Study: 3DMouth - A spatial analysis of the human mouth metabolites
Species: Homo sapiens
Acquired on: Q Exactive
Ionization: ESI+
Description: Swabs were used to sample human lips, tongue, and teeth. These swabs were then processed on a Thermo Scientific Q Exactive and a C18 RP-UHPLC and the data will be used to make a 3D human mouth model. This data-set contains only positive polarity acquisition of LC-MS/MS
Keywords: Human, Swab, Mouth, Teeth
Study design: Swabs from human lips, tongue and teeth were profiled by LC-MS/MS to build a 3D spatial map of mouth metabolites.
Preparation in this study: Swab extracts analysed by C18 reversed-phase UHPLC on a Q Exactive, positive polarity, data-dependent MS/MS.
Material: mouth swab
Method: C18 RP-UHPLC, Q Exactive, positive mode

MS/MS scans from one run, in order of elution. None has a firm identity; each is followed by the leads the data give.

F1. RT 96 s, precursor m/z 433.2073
155.070 100
433.207 31 C20H33O10+ (precursor)
173.081 21
217.107 15 C10H17O5+
111.044 14 C6H7O2+
156.074 10
389.181 8 C18H29O9+ (C2H4O lost)
83.050 7 C5H7O+
127.075 5 C7H11O2+
129.055 5 C6H9O3+
Call: Tentatively 1,4,7,14,17,20-hexaoxacyclohexacosane-8,13,21,26-tetrone, O=C1CCCCC(=O)OCCOCCOC(=O)CCCCC(=O)OCCOCCO1 (C20H32O10, [M+H]+). (p = 0.67).
Chance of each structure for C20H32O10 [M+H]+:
1,4,7,14,17,20-hexaoxacyclohexacosane-8,13,21,26-tetrone, O=C1CCCCC(=O)OCCOCCOC(=O)CCCCC(=O)OCCOCCO1 0.67
none of these 0.33

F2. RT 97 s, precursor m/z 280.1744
88.076 100
193.097 83
219.077 74
237.087 32
107.072 22 C4H11O3+
89.060 21 C4H9O2+
114.093 19
149.024 19
175.089 18
158.120 12 C8H16NO2+
175.053 12
173.083 10
192.079 9
147.057 9
Call: Ion formula probably C12H26NO6+. This scan alone may not settle the call. (p = 0.73)

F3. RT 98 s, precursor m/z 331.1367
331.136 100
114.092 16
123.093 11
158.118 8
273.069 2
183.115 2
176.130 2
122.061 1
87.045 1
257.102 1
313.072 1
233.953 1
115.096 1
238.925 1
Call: Ion formula probably C13H24NaO8+. Another ion of the same compound would help confirm this.
